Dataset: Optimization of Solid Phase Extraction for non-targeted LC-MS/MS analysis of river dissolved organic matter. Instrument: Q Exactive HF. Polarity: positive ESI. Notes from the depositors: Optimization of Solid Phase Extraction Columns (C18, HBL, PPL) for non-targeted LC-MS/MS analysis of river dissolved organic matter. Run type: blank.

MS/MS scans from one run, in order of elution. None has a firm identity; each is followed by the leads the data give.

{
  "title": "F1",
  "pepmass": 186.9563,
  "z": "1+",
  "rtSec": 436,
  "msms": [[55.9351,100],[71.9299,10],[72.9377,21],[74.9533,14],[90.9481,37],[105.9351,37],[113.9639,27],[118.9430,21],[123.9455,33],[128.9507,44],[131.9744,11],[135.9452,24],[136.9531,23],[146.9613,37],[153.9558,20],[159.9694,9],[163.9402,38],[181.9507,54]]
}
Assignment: Likely inorganic or metal-containing ion.

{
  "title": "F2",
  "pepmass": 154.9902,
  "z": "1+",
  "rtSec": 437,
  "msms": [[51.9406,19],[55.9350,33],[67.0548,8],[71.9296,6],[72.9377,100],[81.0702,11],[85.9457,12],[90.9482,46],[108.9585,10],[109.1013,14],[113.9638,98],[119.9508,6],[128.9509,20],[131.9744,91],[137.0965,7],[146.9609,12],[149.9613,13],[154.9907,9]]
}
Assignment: Likely inorganic or metal-containing ion.

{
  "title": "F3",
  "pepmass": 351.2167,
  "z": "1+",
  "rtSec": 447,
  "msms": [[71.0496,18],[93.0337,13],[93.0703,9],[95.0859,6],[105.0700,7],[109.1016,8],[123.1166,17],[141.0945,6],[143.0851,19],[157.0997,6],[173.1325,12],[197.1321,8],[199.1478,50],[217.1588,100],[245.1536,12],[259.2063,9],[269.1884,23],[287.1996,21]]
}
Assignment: C20H31O5+; most likely C20H30O5 as [M+H]+. No structure assigned.
Assigned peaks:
  71.0496 C4H7O+
  93.0337 C6H5O+
  93.0703 C7H9+
  95.0859 C7H11+
  105.0700 C8H9+
  109.1016 C8H13+
  123.1166 C9H15+
  143.0851 C11H11+
  173.1325 C13H17+ loss of C7H14O5
  199.1478 C15H19+ loss of C5H12O5
  217.1588 C15H21O+ loss of C5H10O4
  245.1536 C16H21O2+ loss of C4H10O3
  259.2063 C18H27O+ loss of C2H4O4
